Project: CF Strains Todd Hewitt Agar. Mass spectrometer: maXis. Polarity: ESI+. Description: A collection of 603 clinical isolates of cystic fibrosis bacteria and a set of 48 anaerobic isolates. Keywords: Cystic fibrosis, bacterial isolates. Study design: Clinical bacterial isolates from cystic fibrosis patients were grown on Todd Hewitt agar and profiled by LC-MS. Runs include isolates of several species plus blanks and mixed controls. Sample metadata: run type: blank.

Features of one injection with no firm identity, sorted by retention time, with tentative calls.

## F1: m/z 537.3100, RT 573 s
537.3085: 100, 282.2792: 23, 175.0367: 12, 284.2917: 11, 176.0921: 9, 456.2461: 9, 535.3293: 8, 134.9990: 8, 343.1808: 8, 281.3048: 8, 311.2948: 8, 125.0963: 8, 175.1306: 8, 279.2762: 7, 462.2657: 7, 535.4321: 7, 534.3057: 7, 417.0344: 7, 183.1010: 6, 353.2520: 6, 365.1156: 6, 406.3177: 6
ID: Ion formula probably C31H47NaO4P+. Another ion of the same compound would help confirm this.

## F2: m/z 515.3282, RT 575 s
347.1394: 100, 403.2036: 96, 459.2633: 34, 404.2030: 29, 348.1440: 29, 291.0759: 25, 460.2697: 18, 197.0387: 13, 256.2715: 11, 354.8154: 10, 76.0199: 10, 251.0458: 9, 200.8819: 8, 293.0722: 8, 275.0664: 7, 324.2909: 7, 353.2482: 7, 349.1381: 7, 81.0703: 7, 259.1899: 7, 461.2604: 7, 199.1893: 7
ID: Precursor loses C4H8 to 459.2633. Likely formula C31H47O4P ([M+H]+, ion C31H48O4P+). Confidence 0.84.
Possible structures for C31H47O4P [M+H]+ (probability): CC(=O)CP(=O)(Oc1ccc(C(C)(C)C)cc1C(C)(C)C)Oc1ccc(C(C)(C)C)cc1C(C)(C)C (in silico), p=0.06; CC(C)(C)c1cc2c(c(C(C)(C)C)c1)OP(=O)(O)Oc1c(cc(C(C)(C)C)cc1C(C)(C)C)CCC2, p=0.06; not listed, p=0.88

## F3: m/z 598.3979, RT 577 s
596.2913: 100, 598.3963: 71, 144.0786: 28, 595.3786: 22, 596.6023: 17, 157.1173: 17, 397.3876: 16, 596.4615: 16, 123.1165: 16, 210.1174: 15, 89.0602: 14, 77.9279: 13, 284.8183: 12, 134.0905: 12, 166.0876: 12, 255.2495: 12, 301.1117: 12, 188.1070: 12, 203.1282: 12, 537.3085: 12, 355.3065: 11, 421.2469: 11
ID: Low-mass fragments fit 123.1165 C9H15+, 89.0602 C4H9O2+.

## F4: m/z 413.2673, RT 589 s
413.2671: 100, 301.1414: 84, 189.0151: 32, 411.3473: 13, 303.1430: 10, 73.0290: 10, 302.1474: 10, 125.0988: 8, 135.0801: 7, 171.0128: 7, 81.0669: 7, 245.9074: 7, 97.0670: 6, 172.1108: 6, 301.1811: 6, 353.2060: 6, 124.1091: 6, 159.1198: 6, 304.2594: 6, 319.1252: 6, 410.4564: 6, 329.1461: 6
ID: Fragment formulas: 301.1414 C16H22NaO4+, 189.0151 C8H6NaO4+, 73.0290 C3H5O2+. Likely formula C24H38O4 ([M+Na]+, ion C24H38NaO4+). Likely class: Benzene and substituted derivatives. Confidence 0.87.
Possible structures for C24H38O4 [M+Na]+ (probability): Dioctyl Phthalate, CCCCCCCCOC(=O)c1ccccc1C(=O)OCCCCCCCC, p=0.12; Diisooctyl phthalate, CC(C)CCCCCOC(=O)c1ccccc1C(=O)OCCCCCC(C)C, p=0.04; CCCCCCC(C)OC(=O)c1ccccc1C(=O)OC(C)CCCCCC, p=0.03; not listed, p=0.81

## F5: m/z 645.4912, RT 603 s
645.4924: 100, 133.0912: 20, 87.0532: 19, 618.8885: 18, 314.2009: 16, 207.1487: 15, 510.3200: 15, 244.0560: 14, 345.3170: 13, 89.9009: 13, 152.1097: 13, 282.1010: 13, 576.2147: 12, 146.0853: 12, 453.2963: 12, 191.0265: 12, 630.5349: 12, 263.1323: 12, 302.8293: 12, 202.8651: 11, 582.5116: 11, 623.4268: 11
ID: Ion formula probably C34H70NaO9+. Another ion of the same compound would help confirm this. Some main peaks are unassigned, so the spectrum may be mixed.

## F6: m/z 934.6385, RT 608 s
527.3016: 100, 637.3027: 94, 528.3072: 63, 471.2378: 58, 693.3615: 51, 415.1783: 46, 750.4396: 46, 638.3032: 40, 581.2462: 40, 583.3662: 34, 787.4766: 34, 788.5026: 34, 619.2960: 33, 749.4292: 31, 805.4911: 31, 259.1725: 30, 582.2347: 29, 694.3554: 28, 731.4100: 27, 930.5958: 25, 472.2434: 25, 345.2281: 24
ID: Ion formula probably C56H88NO10+. Another ion of the same compound would help confirm this. Confidence 0.69.

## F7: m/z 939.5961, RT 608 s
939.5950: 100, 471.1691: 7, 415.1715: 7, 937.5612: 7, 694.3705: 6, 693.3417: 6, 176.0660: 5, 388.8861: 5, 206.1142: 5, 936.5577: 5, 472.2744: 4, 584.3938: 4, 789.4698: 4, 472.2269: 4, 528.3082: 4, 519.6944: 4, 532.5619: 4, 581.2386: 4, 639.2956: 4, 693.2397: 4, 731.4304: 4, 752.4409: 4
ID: Ion formula probably C56H84NaO10+. Another ion of the same compound would help confirm this.

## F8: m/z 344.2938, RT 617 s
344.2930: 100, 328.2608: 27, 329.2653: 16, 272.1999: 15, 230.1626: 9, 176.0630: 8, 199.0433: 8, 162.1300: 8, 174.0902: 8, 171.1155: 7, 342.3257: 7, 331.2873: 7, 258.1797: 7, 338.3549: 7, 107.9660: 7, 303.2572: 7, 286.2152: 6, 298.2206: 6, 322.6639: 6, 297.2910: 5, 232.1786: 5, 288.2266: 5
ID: Ion formula probably C23H38NO+. This scan alone may not settle the call.

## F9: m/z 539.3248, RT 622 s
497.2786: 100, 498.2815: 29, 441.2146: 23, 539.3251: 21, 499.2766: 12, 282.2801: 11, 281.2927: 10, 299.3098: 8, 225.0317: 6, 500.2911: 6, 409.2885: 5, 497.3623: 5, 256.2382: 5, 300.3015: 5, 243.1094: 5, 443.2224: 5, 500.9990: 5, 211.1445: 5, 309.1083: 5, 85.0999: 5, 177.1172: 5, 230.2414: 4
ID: Precursor loses C3H6 to 497.2786. Likely formula C31H49O4P ([M+Na]+, ion C31H49NaO4P+). Likely class: Organic phosphoric acids and derivatives. Another ion of the same compound would help confirm this. Confidence 0.86.

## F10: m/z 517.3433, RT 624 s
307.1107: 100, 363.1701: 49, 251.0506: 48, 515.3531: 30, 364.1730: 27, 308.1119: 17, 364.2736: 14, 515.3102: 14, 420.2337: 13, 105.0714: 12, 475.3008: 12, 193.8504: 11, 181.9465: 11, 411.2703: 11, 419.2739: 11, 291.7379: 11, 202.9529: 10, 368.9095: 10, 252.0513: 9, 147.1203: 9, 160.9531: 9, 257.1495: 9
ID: Ion formula C31H50O4P+; adduct and structure open. This scan alone may not settle the call.

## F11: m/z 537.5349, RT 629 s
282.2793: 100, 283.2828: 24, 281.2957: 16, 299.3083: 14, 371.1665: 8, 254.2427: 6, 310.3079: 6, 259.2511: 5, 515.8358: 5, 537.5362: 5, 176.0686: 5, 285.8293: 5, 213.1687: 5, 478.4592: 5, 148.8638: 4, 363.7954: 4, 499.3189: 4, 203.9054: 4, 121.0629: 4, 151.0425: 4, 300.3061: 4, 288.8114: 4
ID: Ion formula probably C34H69N2O2+. Confidence 0.61.
Possible structures for C34H68N2O2 [M+H]+ (probability): N-[2-(hexadecanoylamino)ethyl]hexadecanamide, CCCCCCCCCCCCCCCC(=O)NCCNC(=O)CCCCCCCCCCCCCCC, p=0.33; not listed, p=0.67

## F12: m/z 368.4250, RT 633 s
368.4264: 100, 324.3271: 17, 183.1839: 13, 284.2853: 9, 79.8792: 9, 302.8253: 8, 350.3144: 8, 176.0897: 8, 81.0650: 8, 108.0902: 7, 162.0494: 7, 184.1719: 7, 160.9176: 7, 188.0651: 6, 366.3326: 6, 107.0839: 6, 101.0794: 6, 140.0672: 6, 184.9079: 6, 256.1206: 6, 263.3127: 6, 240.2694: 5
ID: Ion formula probably C25H54N+.

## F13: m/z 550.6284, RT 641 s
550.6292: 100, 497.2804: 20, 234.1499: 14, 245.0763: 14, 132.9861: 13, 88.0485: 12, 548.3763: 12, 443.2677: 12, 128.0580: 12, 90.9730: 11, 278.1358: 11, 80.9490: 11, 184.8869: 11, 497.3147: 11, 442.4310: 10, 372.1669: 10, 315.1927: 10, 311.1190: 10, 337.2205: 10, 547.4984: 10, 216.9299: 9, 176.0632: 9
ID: Ion formula probably C38H80N+. Some main peaks are unassigned, so the spectrum may be mixed.

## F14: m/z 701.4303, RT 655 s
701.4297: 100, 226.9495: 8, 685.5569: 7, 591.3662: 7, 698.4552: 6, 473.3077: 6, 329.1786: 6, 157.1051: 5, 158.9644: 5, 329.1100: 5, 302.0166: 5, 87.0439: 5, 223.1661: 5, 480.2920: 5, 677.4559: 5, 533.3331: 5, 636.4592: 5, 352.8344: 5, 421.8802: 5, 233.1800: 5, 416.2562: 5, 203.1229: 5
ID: Ion formula probably C40H61O10+. This scan alone may not settle the call.

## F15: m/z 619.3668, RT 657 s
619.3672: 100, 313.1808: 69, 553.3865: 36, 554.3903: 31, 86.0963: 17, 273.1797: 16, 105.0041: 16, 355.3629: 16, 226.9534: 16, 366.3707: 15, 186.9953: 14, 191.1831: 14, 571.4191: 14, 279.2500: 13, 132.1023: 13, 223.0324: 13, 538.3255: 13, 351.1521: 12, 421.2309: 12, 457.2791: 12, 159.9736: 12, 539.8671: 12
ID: Low-mass fragments fit 132.1023 C6H14NO2+, 86.0963 C5H12N+. Commonly read as 86.0963 (leucine or isoleucine immonium), though other structures fit.

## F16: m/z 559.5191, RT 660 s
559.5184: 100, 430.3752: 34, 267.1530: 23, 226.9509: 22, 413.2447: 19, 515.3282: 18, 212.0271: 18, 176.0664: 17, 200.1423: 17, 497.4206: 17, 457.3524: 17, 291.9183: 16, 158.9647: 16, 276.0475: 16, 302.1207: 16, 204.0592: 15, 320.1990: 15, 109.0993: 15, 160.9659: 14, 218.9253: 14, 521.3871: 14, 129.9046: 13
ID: Ion formula probably C34H68N2NaO2+. Another ion of the same compound would help confirm this. Some main peaks are unassigned, so the spectrum may be mixed.

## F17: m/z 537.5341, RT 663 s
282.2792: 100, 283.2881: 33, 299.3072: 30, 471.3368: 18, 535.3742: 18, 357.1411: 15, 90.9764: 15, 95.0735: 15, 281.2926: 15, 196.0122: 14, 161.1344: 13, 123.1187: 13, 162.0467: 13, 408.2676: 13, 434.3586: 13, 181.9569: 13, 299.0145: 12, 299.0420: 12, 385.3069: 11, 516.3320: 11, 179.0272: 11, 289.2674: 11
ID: Ion formula probably C34H69N2O2+.

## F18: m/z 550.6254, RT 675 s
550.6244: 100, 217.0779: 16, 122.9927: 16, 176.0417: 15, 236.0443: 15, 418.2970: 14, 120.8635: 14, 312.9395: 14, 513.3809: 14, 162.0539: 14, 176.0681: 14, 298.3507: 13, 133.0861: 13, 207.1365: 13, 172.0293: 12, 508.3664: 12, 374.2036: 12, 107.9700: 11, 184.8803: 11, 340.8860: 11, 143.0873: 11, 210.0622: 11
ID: Ion formula probably C38H80N+. This scan alone may not settle the call. Some main peaks are unassigned, so the spectrum may be mixed.

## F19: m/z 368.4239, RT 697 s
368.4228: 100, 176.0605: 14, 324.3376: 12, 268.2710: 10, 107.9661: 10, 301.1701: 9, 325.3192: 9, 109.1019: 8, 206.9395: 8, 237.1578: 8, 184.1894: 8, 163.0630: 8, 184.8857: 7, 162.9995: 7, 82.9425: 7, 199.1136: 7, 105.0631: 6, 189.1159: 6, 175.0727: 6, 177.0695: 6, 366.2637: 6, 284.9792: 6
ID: Ion formula probably C25H54N+. This scan alone may not settle the call.

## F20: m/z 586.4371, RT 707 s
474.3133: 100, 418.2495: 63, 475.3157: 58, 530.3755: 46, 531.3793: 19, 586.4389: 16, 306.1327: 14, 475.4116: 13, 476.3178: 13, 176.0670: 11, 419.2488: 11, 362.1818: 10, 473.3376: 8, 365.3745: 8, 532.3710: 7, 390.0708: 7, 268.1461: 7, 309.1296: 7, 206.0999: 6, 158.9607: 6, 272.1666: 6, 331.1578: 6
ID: Precursor loses C4H8 to 530.3755. Ion formula probably C38H56N3O2+. This scan alone may not settle the call. Confidence 0.71.

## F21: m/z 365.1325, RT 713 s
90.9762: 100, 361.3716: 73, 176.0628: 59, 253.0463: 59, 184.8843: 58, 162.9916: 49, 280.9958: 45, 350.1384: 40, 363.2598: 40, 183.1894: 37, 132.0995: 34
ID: Ion formula probably C20H22NaO5+. This scan alone may not settle the call. Some main peaks are unassigned, so the spectrum may be mixed.

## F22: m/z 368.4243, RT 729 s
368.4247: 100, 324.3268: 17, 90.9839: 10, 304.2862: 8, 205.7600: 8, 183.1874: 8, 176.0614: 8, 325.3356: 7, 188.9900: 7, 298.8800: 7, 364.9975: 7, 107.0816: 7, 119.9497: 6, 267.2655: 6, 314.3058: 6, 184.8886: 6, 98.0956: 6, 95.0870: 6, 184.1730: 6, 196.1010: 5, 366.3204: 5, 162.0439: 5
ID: Ion formula probably C25H54N+.
